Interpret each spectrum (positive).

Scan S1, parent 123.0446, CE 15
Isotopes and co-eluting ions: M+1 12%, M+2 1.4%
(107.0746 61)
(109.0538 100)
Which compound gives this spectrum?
Ion formula probably C7H7O2+. Possibly formed in the source. Much of the strong signal is not assigned to this ion. RT 61 s.

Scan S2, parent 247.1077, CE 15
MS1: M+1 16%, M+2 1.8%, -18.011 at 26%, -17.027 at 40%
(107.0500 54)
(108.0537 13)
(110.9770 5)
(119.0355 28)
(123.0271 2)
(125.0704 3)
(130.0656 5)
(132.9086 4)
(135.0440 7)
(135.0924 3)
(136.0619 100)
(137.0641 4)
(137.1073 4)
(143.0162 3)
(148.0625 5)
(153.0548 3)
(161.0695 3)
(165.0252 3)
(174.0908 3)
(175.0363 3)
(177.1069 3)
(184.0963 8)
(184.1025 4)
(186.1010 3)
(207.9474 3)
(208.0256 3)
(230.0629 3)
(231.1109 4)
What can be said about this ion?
Ion formula probably C13H15N2O3+. RT 106 s.
Annotated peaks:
135.0440 C8H7O2+
130.0656 C9H8N+
107.0500 C7H7O+

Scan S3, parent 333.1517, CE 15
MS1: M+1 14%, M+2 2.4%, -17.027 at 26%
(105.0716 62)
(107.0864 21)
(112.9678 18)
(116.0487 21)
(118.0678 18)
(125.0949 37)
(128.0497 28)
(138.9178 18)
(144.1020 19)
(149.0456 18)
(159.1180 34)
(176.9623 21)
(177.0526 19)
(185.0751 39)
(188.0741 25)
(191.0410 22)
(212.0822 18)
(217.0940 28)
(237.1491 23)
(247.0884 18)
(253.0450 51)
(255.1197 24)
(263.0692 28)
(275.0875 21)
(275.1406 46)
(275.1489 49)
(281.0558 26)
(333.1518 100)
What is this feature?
Low-mass fragments fit 159.1180 C12H15+, 128.0497 C9H6N+, 107.0864 C8H11+. RT 143 s.

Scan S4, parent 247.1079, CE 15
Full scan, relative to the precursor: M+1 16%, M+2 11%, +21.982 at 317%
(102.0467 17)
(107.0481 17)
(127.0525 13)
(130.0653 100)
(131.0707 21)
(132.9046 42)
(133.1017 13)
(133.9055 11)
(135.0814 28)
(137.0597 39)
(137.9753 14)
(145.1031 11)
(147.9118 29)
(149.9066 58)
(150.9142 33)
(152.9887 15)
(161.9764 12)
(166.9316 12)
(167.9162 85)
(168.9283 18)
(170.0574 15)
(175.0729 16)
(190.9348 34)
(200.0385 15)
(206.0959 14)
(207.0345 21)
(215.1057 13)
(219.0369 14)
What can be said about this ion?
Ion formula probably C13H15N2O3+. Much of the strong signal is not assigned to this ion. RT 222 s.

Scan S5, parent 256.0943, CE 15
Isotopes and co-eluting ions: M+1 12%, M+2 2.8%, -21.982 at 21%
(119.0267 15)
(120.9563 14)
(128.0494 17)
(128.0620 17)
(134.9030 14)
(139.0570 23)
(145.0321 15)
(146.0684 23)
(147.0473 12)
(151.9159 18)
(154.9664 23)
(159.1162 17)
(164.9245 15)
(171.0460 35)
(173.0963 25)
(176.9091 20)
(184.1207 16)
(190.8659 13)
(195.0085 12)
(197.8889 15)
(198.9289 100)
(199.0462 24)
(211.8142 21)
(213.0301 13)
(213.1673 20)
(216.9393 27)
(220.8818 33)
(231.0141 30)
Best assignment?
Low-mass fragments fit 128.0494 C9H6N+. RT 306 s.

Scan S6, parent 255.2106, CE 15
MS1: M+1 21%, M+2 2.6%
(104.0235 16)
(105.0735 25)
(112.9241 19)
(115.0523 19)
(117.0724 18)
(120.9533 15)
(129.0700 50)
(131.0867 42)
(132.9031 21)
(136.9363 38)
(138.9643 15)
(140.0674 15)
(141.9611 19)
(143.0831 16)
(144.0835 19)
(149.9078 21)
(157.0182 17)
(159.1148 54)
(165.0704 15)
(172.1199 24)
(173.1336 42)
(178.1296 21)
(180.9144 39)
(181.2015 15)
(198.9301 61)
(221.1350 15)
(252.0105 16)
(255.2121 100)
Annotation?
Low-mass fragments fit 173.1336 C13H17+, 131.0867 C10H11+, 129.0700 C10H9+. RT 310 s.

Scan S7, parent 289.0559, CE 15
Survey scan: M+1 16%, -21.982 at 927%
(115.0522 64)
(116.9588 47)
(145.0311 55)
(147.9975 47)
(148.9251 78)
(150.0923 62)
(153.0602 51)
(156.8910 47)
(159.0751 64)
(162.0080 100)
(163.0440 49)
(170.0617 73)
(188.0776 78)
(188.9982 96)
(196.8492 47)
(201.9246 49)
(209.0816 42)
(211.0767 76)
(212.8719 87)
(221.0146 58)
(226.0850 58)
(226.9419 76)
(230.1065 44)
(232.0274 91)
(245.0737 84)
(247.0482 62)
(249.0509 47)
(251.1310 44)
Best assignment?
The ion at 145.0311 would be the monomer if this is a proton-bound dimer. RT 322 s.

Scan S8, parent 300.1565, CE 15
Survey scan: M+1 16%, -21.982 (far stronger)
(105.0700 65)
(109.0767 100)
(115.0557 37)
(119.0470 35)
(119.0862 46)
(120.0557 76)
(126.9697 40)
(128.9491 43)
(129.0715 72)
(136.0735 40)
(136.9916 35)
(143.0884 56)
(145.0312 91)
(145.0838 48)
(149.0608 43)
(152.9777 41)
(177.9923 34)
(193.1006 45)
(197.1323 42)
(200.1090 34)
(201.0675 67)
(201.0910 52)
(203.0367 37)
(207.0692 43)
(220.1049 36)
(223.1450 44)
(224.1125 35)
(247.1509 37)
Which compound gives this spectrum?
Ion formula probably C16H23NNaO3+. This ion alone may not settle the call. Much of the strong signal is not assigned to this ion. RT 358 s.

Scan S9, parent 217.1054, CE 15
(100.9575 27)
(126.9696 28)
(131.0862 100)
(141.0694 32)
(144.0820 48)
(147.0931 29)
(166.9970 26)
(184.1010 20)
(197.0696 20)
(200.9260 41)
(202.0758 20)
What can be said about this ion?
Low-mass fragments fit 131.0862 C10H11+. The spectrum may be mixed. RT 485 s.

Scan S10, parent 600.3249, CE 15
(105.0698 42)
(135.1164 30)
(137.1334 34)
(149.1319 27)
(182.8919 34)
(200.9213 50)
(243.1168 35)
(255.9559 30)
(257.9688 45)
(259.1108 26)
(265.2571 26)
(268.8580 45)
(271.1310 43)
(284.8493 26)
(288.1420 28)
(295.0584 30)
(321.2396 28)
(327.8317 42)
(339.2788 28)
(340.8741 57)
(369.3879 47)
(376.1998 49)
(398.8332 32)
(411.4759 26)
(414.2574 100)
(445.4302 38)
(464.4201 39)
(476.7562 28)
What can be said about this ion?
Low-mass fragments fit 137.1334 C10H17+, 105.0698 C8H9+. The spectrum may be mixed. RT 546 s.

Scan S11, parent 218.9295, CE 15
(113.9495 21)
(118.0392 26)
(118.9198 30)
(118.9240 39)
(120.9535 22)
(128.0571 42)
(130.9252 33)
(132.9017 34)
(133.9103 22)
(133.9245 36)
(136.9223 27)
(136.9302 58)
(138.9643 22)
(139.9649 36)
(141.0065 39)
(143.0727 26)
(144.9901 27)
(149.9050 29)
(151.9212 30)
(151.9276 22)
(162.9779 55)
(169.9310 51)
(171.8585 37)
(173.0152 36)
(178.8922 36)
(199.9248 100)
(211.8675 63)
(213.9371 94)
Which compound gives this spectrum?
Mass differences fit HPO3 to 138.9643, H3PO4 to 120.9535. RT 863 s.

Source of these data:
Instrument: Waters SYNAPT G2-S
